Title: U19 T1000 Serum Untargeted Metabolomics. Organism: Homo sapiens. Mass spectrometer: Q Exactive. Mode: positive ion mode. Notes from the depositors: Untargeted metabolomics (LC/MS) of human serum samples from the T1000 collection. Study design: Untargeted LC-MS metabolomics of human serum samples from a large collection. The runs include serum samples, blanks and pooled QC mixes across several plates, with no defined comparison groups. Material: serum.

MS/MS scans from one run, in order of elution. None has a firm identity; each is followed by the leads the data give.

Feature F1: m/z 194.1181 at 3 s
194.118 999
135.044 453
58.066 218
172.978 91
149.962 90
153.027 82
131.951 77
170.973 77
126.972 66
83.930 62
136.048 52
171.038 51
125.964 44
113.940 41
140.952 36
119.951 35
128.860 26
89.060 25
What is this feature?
Tentative composition C11H16NO2+.
Assigned peaks: 58.066 = C3H8N+ | 135.044 = C8H7O2+ loss of C3H9N | 194.118 = C11H16NO2+ precursor
Possible structures for C11H16NO2 [M]+ (probability): (3-carboxyphenyl)methyl-trimethylazanium, C[N+](C)(C)Cc1cccc(C(=O)O)c1 0.40 | (4-carboxyphenyl)methyl-trimethylazanium, C[N+](C)(C)Cc1ccc(C(=O)O)cc1 0.05 | other 0.55

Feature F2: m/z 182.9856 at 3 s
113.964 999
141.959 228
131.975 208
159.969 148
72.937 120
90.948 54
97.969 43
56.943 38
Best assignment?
Likely inorganic or metal-containing ion.

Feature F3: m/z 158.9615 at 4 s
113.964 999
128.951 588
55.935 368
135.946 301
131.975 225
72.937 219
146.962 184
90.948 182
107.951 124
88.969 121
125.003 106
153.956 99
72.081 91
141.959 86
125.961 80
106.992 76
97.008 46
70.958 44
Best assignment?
Likely inorganic or metal-containing ion.

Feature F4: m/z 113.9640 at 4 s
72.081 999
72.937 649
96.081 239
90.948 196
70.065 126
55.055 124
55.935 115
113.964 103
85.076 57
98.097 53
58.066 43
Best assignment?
Likely iron adduct ion: FeC2H4NO+. This scan alone may not settle the call.

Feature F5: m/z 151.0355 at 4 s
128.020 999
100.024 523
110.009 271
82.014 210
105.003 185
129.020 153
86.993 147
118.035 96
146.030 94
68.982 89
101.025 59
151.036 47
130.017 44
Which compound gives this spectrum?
Likely magnesium adduct ion: MgC5H7N2O2+.

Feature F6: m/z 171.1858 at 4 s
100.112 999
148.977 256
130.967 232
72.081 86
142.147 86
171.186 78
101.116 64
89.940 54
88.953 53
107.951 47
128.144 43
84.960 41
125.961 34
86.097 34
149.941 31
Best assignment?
Likely formula C10H22N2 ([M+H]+, ion C10H23N2+).
Assigned peaks: 72.081 = C4H10N+ loss of C6H13N | 100.112 = C6H14N+ loss of C4H9N | 128.144 = C8H18N+ loss of C2H5N | 171.186 = C10H23N2+ precursor

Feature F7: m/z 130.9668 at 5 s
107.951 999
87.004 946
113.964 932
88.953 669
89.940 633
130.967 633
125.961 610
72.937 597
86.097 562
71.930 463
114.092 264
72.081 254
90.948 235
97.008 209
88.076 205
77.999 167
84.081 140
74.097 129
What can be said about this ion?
Likely iron adduct ion: FeC2H5NO2+.

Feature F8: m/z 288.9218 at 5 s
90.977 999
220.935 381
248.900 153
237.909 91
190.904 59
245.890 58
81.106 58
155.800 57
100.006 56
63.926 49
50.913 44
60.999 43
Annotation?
Likely inorganic or metal-containing ion.

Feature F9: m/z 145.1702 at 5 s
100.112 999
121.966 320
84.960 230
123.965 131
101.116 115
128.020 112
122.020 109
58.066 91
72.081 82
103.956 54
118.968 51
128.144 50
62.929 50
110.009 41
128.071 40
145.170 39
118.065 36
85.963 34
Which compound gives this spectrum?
Likely formula C8H20N2 ([M+H]+, ion C8H21N2+). Much of the strong signal is not assigned to this ion.

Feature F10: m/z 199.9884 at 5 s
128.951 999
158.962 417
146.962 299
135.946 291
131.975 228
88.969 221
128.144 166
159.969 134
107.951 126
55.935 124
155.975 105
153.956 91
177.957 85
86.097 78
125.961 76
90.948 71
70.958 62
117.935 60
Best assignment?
Likely inorganic or metal-containing ion.

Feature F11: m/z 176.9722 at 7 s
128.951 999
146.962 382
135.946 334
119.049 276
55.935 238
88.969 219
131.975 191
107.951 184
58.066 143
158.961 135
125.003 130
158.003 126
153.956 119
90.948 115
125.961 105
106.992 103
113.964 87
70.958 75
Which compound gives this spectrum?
Likely inorganic or metal-containing ion.

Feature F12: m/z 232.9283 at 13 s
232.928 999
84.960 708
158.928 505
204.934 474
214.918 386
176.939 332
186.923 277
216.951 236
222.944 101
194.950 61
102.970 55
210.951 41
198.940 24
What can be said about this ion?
Likely inorganic or metal-containing ion.

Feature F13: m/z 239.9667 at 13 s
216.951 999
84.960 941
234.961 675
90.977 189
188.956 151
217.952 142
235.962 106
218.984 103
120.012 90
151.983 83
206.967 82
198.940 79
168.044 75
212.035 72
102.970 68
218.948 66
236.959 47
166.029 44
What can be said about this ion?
Likely inorganic or metal-containing ion.

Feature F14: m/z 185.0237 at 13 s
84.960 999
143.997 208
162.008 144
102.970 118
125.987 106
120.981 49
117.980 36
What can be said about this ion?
Likely calcium adduct ion: CaC5H9N2O3+.

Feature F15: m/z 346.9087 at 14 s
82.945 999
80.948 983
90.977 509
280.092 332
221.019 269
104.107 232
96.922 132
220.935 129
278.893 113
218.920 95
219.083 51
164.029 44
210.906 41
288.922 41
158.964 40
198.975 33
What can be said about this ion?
Likely inorganic or metal-containing ion.

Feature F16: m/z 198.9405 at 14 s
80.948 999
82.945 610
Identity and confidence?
Likely inorganic or metal-containing ion.

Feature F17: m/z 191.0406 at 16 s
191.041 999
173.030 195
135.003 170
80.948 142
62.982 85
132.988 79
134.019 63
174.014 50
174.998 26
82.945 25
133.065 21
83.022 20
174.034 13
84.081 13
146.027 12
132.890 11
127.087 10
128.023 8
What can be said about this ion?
Neutral losses: NH3 to 174.014, H2O to 173.030.

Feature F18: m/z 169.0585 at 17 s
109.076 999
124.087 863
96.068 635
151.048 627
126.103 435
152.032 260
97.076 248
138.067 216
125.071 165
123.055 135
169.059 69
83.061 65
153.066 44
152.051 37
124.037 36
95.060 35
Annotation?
Ion formula C5H10N2NaO3+; adduct and structure open. Much of the strong signal is not assigned to this ion.

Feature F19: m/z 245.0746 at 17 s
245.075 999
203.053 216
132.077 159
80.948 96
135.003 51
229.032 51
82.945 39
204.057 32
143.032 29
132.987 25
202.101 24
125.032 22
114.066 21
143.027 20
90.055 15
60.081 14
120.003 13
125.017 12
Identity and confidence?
Tentative composition C7H14N2NaO6+.

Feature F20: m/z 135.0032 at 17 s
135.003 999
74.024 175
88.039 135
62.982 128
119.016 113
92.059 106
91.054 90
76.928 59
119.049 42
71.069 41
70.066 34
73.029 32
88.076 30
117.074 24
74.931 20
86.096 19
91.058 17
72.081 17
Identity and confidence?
Not annotated.

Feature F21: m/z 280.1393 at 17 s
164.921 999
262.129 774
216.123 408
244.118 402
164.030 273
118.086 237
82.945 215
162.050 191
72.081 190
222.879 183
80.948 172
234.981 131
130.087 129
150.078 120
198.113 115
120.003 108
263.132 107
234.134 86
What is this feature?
Likely formula C11H21NO7 ([M+H]+, ion C11H22NO7+). Much of the strong signal is not assigned to this ion.

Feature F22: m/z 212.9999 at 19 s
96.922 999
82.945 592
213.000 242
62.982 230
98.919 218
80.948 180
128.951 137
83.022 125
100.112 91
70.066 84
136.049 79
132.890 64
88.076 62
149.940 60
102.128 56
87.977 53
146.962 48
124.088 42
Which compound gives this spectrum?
Likely inorganic or metal-containing ion.

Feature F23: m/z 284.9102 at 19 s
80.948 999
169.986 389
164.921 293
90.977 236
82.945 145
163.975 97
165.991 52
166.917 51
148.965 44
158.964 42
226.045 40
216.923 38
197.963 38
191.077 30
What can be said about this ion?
Likely inorganic or metal-containing ion.

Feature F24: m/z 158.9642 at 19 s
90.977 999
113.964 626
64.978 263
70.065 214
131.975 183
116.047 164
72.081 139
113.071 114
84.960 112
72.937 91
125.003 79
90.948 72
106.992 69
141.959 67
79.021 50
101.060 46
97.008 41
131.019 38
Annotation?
Likely inorganic or metal-containing ion. This scan alone may not settle the call.

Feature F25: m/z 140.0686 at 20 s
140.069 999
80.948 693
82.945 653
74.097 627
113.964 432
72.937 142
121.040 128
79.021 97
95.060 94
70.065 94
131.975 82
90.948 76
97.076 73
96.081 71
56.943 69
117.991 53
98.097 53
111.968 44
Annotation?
Small ions: 95.060 C5H7N2+, 70.065 C4H8N+.
